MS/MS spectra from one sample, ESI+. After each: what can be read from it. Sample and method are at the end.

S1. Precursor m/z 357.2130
357.2128 : 310 [C16H29N4O5+ (precursor)]
286.1756 : 389 [C13H24N3O4+ (C3H5NO lost)]
242.1499 : 210 [C11H20N3O3+]
240.1339 : 159 [C11H18N3O3+]
189.1238 : 166 [C8H17N2O3+]
187.1079 : 292 [C8H15N2O3+]
183.1492 : 192 [C10H19N2O+]
173.0923 : 293 [C7H13N2O3+]
171.1128 : 201 [C8H15N2O2+]
169.0972 : 857 [C8H13N2O2+]
155.0813 : 141 [C7H11N2O2+]
141.1023 : 895 [C7H13N2O+]
131.1182 : 170 [C6H15N2O+]
129.1024 : 812 [C6H13N2O+]
116.0709 : 376 [C5H10NO2+]
86.0970 : 1000 [C5H12N+]
84.0814 : 404 [C5H10N+]
84.0450 : 222 [C4H6NO+]
Best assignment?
Ion C16H29N4O5+, likely [M+H]+ of C16H28N4O5; structure open. Class: Polypeptides. (p = 0.90). It comes off at 140 s.

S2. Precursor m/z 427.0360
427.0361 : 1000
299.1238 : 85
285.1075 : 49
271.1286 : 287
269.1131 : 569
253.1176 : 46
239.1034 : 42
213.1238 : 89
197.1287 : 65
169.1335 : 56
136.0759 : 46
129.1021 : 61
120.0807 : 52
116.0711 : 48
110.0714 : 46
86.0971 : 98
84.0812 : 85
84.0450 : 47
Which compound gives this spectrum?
Fragments with one fitting formula: 169.1335 C9H17N2O+, 136.0759 C8H10NO+, 129.1021 C6H13N2O+, 120.0807 C8H10N+, 116.0711 C5H10NO2+, 110.0714 C5H8N3+, 84.0812 C5H10N+, 84.0450 C4H6NO+. It comes off at 152 s.

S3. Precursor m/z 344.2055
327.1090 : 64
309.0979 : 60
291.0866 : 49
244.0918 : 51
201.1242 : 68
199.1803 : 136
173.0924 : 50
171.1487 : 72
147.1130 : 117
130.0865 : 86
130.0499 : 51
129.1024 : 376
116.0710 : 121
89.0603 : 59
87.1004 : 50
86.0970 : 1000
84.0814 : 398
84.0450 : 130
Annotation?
Fragments with one fitting formula: 147.1130 C6H15N2O2+, 130.0865 C6H12NO2+, 130.0499 C5H8NO3+, 129.1024 C6H13N2O+, 116.0710 C5H10NO2+, 89.0603 C4H9O2+, 86.0970 C5H12N+, 84.0814 C5H10N+, 84.0450 C4H6NO+. Commonly read as 86.0970 (leucine or isoleucine immonium), 84.0814 (lysine or pipecolate immonium), though other structures fit. It comes off at 153 s.

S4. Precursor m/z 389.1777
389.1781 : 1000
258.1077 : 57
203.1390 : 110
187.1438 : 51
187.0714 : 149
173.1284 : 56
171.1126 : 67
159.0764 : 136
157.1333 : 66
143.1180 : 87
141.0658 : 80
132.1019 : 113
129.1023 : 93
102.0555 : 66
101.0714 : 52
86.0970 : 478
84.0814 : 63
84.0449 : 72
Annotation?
Fragments with one fitting formula: 173.1284 C8H17N2O2+, 171.1126 C8H15N2O2+, 159.0764 C6H11N2O3+, 157.1333 C8H17N2O+, 143.1180 C7H15N2O+, 141.0658 C6H9N2O2+, 132.1019 C6H14NO2+, 129.1023 C6H13N2O+, 102.0555 C4H8NO2+, 101.0714 C4H9N2O+, 86.0970 C5H12N+, 84.0814 C5H10N+, 84.0449 C4H6NO+. Commonly read as 86.0970 (leucine or isoleucine immonium), 84.0449 (glutamate or glutamine fragment), though other structures fit. It comes off at 161 s.

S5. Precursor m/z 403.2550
215.1390 : 57 [C10H19N2O3+]
203.1391 : 117 [C9H19N2O3+]
201.1232 : 143 [C9H17N2O3+]
199.1806 : 112 [C11H23N2O+]
197.1291 : 55 [C10H17N2O2+]
189.1234 : 65 [C8H17N2O3+]
187.1079 : 51 [C8H15N2O3+]
185.1286 : 83 [C9H17N2O2+]
173.1284 : 170 [C8H17N2O2+]
171.1130 : 77 [C8H15N2O2+]
157.1333 : 101 [C8H17N2O+]
155.0812 : 62 [C7H11N2O2+]
143.1179 : 125 [C7H15N2O+]
129.1024 : 157 [C6H13N2O+]
102.0554 : 53 [C4H8NO2+]
86.0970 : 1000 [C5H12N+]
84.0814 : 96 [C5H10N+]
84.0450 : 73 [C4H6NO+]
What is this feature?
Ion formula probably C18H35N4O6+. (p = 0.60). It comes off at 178 s.

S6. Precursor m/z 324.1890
324.1882 : 1000 [C14H27N3NaO4+ (precursor)]
307.1275 : 21
306.1356 : 22
306.0985 : 30
225.1208 : 70 [C9H18N2NaO3+ (C5H9NO lost)]
211.1053 : 539 [C8H16N2NaO3+]
154.0838 : 101 [C6H13NNaO2+]
140.0683 : 18
136.0756 : 22 [C8H10NO+]
129.1024 : 80 [C6H13N2O+]
120.0811 : 46 [C8H10N+]
112.0372 : 28 [C3H7NNaO2+]
110.0715 : 21
86.0970 : 128 [C5H12N+]
84.0815 : 77 [C5H10N+]
84.0450 : 27 [C4H6NO+]
Best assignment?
Ion C14H27N3NaO4+, likely [M+Na]+ of C14H27N3O4; structure open. (p = 0.84). It comes off at 206 s.

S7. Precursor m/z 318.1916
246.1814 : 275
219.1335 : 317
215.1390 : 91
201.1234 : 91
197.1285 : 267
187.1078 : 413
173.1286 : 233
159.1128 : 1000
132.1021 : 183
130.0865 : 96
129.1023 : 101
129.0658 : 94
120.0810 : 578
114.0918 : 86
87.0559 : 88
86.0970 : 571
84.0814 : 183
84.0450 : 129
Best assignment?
Ion formula probably C15H28NO6+. The call may need more than this one scan. It comes off at 206 s.

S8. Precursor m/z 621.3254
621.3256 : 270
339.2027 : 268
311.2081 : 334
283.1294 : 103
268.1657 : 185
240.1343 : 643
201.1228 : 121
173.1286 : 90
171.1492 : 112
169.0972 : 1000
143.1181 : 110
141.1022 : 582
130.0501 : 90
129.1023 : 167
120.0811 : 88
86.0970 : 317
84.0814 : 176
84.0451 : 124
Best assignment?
Fragments with one fitting formula: 173.1286 C8H17N2O2+, 171.1492 C9H19N2O+, 169.0972 C8H13N2O2+, 143.1181 C7H15N2O+, 141.1022 C7H13N2O+, 130.0501 C5H8NO3+, 129.1023 C6H13N2O+, 120.0811 C8H10N+, 86.0970 C5H12N+, 84.0814 C5H10N+, 84.0451 C4H6NO+. Commonly read as 86.0970 (leucine or isoleucine immonium), 84.0814 (lysine or pipecolate immonium), though other structures fit. It comes off at 210 s.

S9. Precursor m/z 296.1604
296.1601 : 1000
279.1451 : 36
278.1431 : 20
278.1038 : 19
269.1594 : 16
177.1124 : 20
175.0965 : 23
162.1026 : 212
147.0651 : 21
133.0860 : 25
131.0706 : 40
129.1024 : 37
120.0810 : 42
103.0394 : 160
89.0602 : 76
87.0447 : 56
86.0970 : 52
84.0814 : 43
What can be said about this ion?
Formula candidates: C14H22N3O4+ (score 0.53, explains 79%). If right, neutral C14H21N3O4, [M+H]+. Under C14H22N3O4+: peaks explained: 175.0965 C8H15O4+, 162.1026 C9H12N3+, 147.0651 C6H11O4+, 131.0706 C6H11O3+, 129.1024 C6H13N2O+, 120.0810 C8H10N+, 103.0394 C4H7O3+, 87.0447 C4H7O2+, 86.0970 C5H12N+, 84.0814 C5H10N+. It comes off at 211 s.

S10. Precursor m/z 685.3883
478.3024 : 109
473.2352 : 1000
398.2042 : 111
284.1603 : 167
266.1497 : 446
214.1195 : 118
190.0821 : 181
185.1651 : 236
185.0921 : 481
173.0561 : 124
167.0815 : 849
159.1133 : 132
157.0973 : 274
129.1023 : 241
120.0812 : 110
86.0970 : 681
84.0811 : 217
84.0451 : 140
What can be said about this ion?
Fragments with one fitting formula: 173.0561 C6H9N2O4+, 167.0815 C8H11N2O2+, 159.1133 C7H15N2O2+, 157.0973 C7H13N2O2+, 129.1023 C6H13N2O+, 120.0812 C8H10N+, 86.0970 C5H12N+, 84.0811 C5H10N+. Commonly read as 86.0970 (leucine or isoleucine immonium), 84.0811 (lysine or pipecolate immonium), though other structures fit. It comes off at 216 s.

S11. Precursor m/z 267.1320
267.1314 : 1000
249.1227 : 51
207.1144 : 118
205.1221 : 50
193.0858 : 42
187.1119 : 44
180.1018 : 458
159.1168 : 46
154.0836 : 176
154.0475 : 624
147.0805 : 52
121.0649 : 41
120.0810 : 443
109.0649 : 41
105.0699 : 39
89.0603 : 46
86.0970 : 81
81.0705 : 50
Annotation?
Fragments with one fitting formula: 121.0649 C8H9O+, 109.0649 C7H9O+, 105.0699 C8H9+, 89.0603 C4H9O2+, 86.0970 C5H12N+, 81.0705 C6H9+. It comes off at 217 s.

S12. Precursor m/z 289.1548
289.1565 : 414 [C16H21N2O3+ (precursor)]
271.1074 : 111
257.1285 : 1000 [C15H17N2O2+ (CH4O lost)]
242.1048 : 31
229.1338 : 117 [C14H17N2O+ (C2H4O2 lost)]
129.1023 : 38
120.0811 : 44 [C8H10N+]
86.0970 : 115 [C5H12N+]
84.0813 : 31
Which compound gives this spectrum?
Tentatively COC(=O)c1ccc(C)cc1C1=NC(C)(C(C)C)C(=O)N1 (C16H20N2O3, [M+H]+). (p = 0.60). It comes off at 219 s.
Possible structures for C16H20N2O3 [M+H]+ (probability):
  COC(=O)c1ccc(C)cc1C1=NC(C)(C(C)C)C(=O)N1 60%
  Imazamethabenz methyl (meta), COC(=O)c1cc(C)ccc1C1=NC(C)(C(C)C)C(=O)N1 16%
  Rollipyrrole, C=CC1=C(C)C(=O)NC1(C=C1NC(=O)C(CC)=C1C)OC 6%
  CCC1=C(C)C(=O)NC1=Cc1[nH]c(C)c(C(=O)OC)c1C 4%
  not listed 14%

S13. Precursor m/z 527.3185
527.3180 : 386 [C24H43N6O7+ (precursor)]
268.1655 : 194 [C13H22N3O3+]
258.1445 : 232 [C11H20N3O4+]
254.1487 : 198 [C10H18N6O2+•]
242.1495 : 224 [C11H20N3O3+]
211.1434 : 177
183.1498 : 207 [C10H19N2O+]
169.1331 : 157 [C9H17N2O+]
169.0971 : 306 [C8H13N2O2+]
155.0815 : 445 [C7H11N2O2+]
141.1021 : 207 [C7H13N2O+]
136.0759 : 236 [C8H10NO+]
129.1023 : 362 [C6H13N2O+]
120.0811 : 197 [C8H10N+]
110.0713 : 227 [C5H8N3+]
86.0970 : 1000 [C5H12N+]
84.0813 : 400 [C5H10N+]
84.0450 : 220 [C4H6NO+]
What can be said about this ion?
Ion formula probably C24H43N6O7+. Another ion of the same compound would help confirm this. (p = 0.74). It comes off at 222 s.

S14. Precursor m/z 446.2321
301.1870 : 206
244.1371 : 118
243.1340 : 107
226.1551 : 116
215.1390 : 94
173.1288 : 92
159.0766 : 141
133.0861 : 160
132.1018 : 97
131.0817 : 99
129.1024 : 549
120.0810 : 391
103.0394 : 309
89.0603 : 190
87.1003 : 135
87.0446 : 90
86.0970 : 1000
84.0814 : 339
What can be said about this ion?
Fragments with one fitting formula: 173.1288 C8H17N2O2+, 159.0766 C6H11N2O3+, 133.0861 C6H13O3+, 132.1018 C6H14NO2+, 131.0817 C5H11N2O2+, 129.1024 C6H13N2O+, 120.0810 C8H10N+, 103.0394 C4H7O3+, 89.0603 C4H9O2+, 87.0446 C4H7O2+, 86.0970 C5H12N+, 84.0814 C5H10N+. Commonly read as 133.0861 (polyethylene glycol unit), 120.0810 (phenylalanine immonium), 89.0603 (polyethylene glycol unit), though other structures fit. Formula candidates: C20H36N3O6S+ (score 0.24, explains 92%). It comes off at 238 s.

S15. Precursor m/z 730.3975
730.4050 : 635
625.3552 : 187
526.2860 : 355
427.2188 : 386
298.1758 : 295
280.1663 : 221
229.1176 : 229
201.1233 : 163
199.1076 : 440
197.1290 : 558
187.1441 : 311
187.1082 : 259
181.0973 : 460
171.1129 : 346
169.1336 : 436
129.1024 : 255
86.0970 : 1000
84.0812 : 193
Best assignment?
Fragments with one fitting formula: 171.1129 C8H15N2O2+, 169.1336 C9H17N2O+, 129.1024 C6H13N2O+, 86.0970 C5H12N+, 84.0812 C5H10N+. Commonly read as 86.0970 (leucine or isoleucine immonium), 84.0812 (lysine or pipecolate immonium), though other structures fit. It comes off at 243 s.

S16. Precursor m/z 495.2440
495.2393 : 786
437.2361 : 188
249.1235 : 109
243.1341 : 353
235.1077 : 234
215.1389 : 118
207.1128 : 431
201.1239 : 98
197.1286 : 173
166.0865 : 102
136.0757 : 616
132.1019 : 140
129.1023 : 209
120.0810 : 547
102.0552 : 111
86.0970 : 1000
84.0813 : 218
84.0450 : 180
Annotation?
Fragments with one fitting formula: 166.0865 C9H12NO2+, 136.0757 C8H10NO+, 132.1019 C6H14NO2+, 129.1023 C6H13N2O+, 120.0810 C8H10N+, 102.0552 C4H8NO2+, 86.0970 C5H12N+, 84.0813 C5H10N+, 84.0450 C4H6NO+. Commonly read as 136.0757 (tyrosine immonium), 120.0810 (phenylalanine immonium), 86.0970 (leucine or isoleucine immonium), though other structures fit. It comes off at 243 s.

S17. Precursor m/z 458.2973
423.1184 : 99
405.1619 : 81
256.1665 : 78 [C12H22N3O3+]
247.1110 : 76
228.1344 : 132 [C10H18N3O3+]
185.1649 : 103 [C10H21N2O+]
185.1285 : 185 [C9H17N2O2+]
171.1130 : 112 [C8H15N2O2+]
166.0866 : 108 [C9H12NO2+]
157.1335 : 205 [C8H17N2O+]
143.1181 : 122 [C7H15N2O+]
136.0758 : 240 [C8H10NO+]
129.1025 : 286 [C6H13N2O+]
120.0809 : 204 [C8H10N+]
110.0718 : 76 [C5H8N3+]
86.0970 : 1000 [C5H12N+]
84.0813 : 202 [C5H10N+]
84.0450 : 119 [C4H6NO+]
What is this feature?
Ion formula probably C21H40N5O6+. (p = 0.51). It comes off at 248 s.

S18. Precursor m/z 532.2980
514.2888 : 77 [C23H40N5O8+ (H2O lost)]
326.1713 : 84 [C15H24N3O5+]
233.1494 : 159 [C10H21N2O4+]
215.1393 : 162 [C10H19N2O3+]
213.0874 : 103 [C9H13N2O4+]
201.1232 : 143 [C9H17N2O3+]
187.1442 : 160 [C9H19N2O2+]
185.0917 : 71 [C8H13N2O3+]
173.1284 : 113 [C8H17N2O2+]
171.1127 : 307 [C8H15N2O2+]
143.1179 : 605 [C7H15N2O+]
132.1019 : 231 [C6H14NO2+]
129.1024 : 125 [C6H13N2O+]
120.0808 : 116 [C8H10N+]
102.0553 : 179 [C4H8NO2+]
86.0970 : 1000 [C5H12N+]
84.0814 : 120 [C5H10N+]
84.0450 : 184 [C4H6NO+]
What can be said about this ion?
Ion formula probably C23H42N5O9+. (p = 0.61). It comes off at 251 s.

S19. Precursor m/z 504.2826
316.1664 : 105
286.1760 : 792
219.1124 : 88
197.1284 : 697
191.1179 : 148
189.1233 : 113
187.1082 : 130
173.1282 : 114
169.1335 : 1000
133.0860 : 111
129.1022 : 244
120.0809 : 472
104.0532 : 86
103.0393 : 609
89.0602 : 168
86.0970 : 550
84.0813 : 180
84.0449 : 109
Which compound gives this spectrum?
Fragments with one fitting formula: 169.1335 C9H17N2O+, 133.0860 C6H13O3+, 129.1022 C6H13N2O+, 120.0809 C8H10N+, 103.0393 C4H7O3+, 89.0602 C4H9O2+, 86.0970 C5H12N+, 84.0813 C5H10N+, 84.0449 C4H6NO+. Commonly read as 120.0809 (phenylalanine immonium), 89.0602 (polyethylene glycol unit), 86.0970 (leucine or isoleucine immonium), though other structures fit. It comes off at 251 s.

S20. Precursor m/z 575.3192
415.2356 : 51
357.2133 : 467 [C16H29N4O5+]
339.2021 : 67 [C16H27N4O4+]
316.1662 : 101 [C17H22N3O3+]
268.1654 : 207 [C13H22N3O3+]
219.1137 : 100 [C12H15N2O2+]
201.1234 : 48 [C9H17N2O3+]
197.1285 : 665 [C10H17N2O2+]
191.1179 : 108 [C11H15N2O+]
171.1127 : 73 [C8H15N2O2+]
169.1336 : 1000 [C9H17N2O+]
161.0920 : 61 [C6H13N2O3+]
143.1177 : 52 [C7H15N2O+]
129.1025 : 92 [C6H13N2O+]
120.0810 : 255 [C8H10N+]
86.0970 : 417 [C5H12N+]
84.0814 : 104 [C5H10N+]
84.0450 : 69 [C4H6NO+]
Identity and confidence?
Ion formula probably C28H43N6O7+. (p = 0.53). It comes off at 255 s.

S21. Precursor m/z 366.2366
366.2351 : 1000 [C17H33N3NaO4+ (precursor)]
349.1286 : 55
348.1511 : 59
331.1185 : 38
330.1749 : 46
267.1675 : 96 [C12H24N2NaO3+ (C5H9NO lost)]
253.1521 : 305 [C11H22N2NaO3+]
166.0867 : 38 [C9H12NO2+]
164.0681 : 67 [C7H11NNaO2+]
154.0840 : 139 [C6H13NNaO2+]
140.0688 : 51 [C5H11NNaO2+]
136.0756 : 65 [C8H10NO+]
129.1024 : 92 [C6H13N2O+]
120.0810 : 117 [C8H10N+]
116.0709 : 39 [C5H10NO2+]
86.0970 : 363 [C5H12N+]
84.0814 : 93 [C5H10N+]
84.0450 : 55 [C4H6NO+]
What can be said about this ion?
Ion formula probably C17H33N3NaO4+. A better scan would help confirm this. (p = 0.69). It comes off at 256 s.

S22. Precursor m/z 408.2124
243.1336 : 124 [C11H19N2O4+]
231.1134 : 41 [C13H15N2O2+]
225.1233 : 100 [C11H17N2O3+]
215.1391 : 888 [C10H19N2O3+]
199.1806 : 134 [C11H23N2O+]
197.1285 : 552 [C10H17N2O2+]
170.1176 : 126 [C9H16NO2+]
166.0863 : 750 [C9H12NO2+]
132.1020 : 61 [C6H14NO2+]
129.1024 : 87 [C6H13N2O+]
129.0660 : 271 [C5H9N2O2+]
120.0810 : 924 [C8H10N+]
116.0710 : 41 [C5H10NO2+]
102.0553 : 107 [C4H8NO2+]
87.1002 : 43
86.0970 : 1000 [C5H12N+]
84.0814 : 76 [C5H10N+]
84.0450 : 220 [C4H6NO+]
Which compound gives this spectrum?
[M+H]+ of C20H29N3O6; a weak lead is Glu-Ile-Phe, CCC(C)C(NC(=O)C(N)CCC(=O)O)C(=O)NC(Cc1ccccc1)C(=O)O or something close to it. (p = 0.53). It comes off at 261 s.
Possible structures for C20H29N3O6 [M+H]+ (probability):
  Glu-Leu-Phe, CC(C)CC(NC(=O)C(N)CCC(=O)O)C(=O)NC(Cc1ccccc1)C(=O)O 30%
  Glu-Ile-Phe, CCC(C)C(NC(=O)C(N)CCC(=O)O)C(=O)NC(Cc1ccccc1)C(=O)O 28%
  not listed 42%

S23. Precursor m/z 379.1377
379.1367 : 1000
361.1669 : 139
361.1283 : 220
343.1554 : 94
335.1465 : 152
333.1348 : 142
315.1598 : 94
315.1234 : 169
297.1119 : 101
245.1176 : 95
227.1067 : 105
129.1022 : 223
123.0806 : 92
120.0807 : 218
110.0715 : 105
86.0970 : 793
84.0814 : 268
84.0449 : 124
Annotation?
Precursor loses H2O to 361.1283, CH2O2 + H2O to 315.1234. Fragments with one fitting formula: 129.1022 C6H13N2O+, 123.0806 C8H11O+, 120.0807 C8H10N+, 110.0715 C5H8N3+, 86.0970 C5H12N+, 84.0814 C5H10N+, 84.0449 C4H6NO+. Commonly read as 120.0807 (phenylalanine immonium), 86.0970 (leucine or isoleucine immonium), 84.0814 (lysine or pipecolate immonium), though other structures fit. It comes off at 268 s.

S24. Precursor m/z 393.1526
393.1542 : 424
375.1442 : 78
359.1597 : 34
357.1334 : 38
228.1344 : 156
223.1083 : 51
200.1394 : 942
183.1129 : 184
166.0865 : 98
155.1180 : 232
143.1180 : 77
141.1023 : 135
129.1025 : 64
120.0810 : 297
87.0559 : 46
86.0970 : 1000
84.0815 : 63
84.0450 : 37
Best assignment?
Fragments with one fitting formula: 166.0865 C9H12NO2+, 155.1180 C8H15N2O+, 143.1180 C7H15N2O+, 141.1023 C7H13N2O+, 129.1025 C6H13N2O+, 120.0810 C8H10N+, 86.0970 C5H12N+. Commonly read as 120.0810 (phenylalanine immonium), 86.0970 (leucine or isoleucine immonium), though other structures fit. Formula candidates: C14H26N4O7P+ (score 0.20, explains 94%). It comes off at 269 s.

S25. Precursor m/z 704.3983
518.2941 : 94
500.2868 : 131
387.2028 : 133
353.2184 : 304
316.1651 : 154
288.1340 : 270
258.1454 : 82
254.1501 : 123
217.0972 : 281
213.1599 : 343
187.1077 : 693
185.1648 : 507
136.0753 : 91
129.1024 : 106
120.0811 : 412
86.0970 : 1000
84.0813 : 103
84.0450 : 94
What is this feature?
Fragments with one fitting formula: 129.1024 C6H13N2O+, 120.0811 C8H10N+, 86.0970 C5H12N+, 84.0813 C5H10N+, 84.0450 C4H6NO+. Commonly read as 120.0811 (phenylalanine immonium), 86.0970 (leucine or isoleucine immonium), though other structures fit. It comes off at 274 s.

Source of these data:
Source given for the study: environmental samples
Instrument: Q Exactive
This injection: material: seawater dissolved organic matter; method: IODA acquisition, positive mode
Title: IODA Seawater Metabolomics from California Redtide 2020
